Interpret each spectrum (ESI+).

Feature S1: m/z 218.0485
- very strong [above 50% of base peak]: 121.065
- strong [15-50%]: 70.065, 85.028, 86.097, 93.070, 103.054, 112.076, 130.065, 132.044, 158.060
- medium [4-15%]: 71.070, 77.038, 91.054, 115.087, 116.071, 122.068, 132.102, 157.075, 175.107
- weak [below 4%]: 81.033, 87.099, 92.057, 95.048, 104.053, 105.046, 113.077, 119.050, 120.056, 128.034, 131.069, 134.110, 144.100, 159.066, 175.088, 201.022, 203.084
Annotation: Best ion formula, uncertain: C8H12NO4S+. Confidence 0.56. Retention time: 0.4 min.
Structure candidates for C8H11NO4S [M+H]+, most likely first: Tyramine O-sulfate, NCCc1ccc(OS(=O)(=O)O)cc1, p=0.37 | m-tyramine sulfate, NCCc1cccc(OS(=O)(=O)O)c1, p=0.04 | not listed, p=0.59

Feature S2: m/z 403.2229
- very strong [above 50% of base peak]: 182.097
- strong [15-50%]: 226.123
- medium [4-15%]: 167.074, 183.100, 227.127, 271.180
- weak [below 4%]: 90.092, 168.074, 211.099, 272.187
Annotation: Candidate ion formulas, none certain: C22H31N2O5+ 0.39. Retention time: 2.7 min.

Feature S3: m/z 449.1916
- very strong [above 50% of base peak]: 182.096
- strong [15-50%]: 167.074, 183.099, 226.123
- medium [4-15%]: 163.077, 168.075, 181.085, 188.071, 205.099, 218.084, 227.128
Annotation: Not annotated. Retention time: 2.6 min.

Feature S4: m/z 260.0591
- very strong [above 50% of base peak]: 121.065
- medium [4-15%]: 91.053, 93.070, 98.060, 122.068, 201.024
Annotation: Candidate ion formulas, none certain: C10H14NO5S+ 0.39. Small ions: 121.065 C8H9O+, 98.060 C5H8NO+, 93.070 C7H9+. Retention time: 1.0 min.

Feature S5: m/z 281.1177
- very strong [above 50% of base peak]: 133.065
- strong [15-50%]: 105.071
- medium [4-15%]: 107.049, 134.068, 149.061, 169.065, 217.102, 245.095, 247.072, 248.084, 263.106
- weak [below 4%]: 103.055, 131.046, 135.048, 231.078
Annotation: Composition C18H17O3+; not identified further. This scan alone may not settle the call. Confidence 0.98. Retention time: 3.8 min.

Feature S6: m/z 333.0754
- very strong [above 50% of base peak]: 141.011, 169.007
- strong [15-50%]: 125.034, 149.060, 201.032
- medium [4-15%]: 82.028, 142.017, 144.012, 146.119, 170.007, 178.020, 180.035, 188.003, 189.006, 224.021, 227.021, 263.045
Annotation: Fragments: 169.007 C6H5N2O2S+, 149.060 C9H9O2+, 125.034 C5H5N2O2+. C12H17N2O7S+; most likely C12H16N2O7S as [M+H]+. No structure assigned. Retention time: 1.1 min.

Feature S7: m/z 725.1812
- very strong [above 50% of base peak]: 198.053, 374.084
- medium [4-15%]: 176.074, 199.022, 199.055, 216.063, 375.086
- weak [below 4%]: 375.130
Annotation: Best ion formula, uncertain: C32H34N2NaO16+. Confidence 0.84. Retention time: 2.9 min.

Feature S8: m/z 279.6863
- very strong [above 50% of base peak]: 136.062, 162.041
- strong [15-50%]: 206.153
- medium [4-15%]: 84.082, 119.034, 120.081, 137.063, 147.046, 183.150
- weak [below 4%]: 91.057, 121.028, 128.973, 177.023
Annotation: Not annotated. Retention time: 2.3 min.

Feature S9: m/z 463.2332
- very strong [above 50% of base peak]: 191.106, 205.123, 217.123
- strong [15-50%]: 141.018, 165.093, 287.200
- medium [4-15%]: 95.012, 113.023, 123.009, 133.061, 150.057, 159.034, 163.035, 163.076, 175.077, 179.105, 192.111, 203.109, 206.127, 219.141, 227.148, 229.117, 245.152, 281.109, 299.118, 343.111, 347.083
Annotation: Precursor loses C6H8O6 to 287.200. Small ions: 141.018 C6H5O4+, 95.012 C5H3O2+. Retention time: 5.5 min.

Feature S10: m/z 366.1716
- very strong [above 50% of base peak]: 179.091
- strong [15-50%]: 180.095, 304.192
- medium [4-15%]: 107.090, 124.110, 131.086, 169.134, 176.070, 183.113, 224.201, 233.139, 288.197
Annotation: Small ions: 169.134 C9H17N2O+, 131.086 C10H11+. Retention time: 3.4 min.

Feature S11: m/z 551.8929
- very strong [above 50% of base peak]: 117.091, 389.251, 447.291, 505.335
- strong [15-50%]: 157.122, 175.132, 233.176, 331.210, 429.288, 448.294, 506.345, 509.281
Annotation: Small ions: 157.122 C9H17O2+, 117.091 C6H13O2+. Retention time: 8.0 min.

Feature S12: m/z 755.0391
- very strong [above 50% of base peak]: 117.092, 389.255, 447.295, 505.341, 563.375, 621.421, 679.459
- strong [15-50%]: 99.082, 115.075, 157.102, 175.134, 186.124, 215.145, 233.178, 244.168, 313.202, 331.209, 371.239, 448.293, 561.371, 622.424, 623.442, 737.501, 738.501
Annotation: Small ions: 117.092 C6H13O2+, 115.075 C6H11O2+. Retention time: 9.4 min.

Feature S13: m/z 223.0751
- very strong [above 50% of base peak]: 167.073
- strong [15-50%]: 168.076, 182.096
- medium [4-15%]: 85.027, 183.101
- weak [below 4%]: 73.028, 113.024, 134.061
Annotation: Best ion formula, uncertain: C7H15N2O4S+. Confidence 0.69. Retention time: 1.9 min.

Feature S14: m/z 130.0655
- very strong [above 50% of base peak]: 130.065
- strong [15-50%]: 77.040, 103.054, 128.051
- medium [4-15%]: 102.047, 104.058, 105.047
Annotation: Best ion formula, uncertain: C9H8N+. This scan alone may not settle the call. Confidence 0.89. Retention time: 3.9 min.

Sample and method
Species: Homo sapiens
MS platform: maXis
This injection: material: urine; method: C18 RP-UHPLC, positive, Bruker maXis Impact; treatment: before probiotic supplement; clinical group: pregnant
Title: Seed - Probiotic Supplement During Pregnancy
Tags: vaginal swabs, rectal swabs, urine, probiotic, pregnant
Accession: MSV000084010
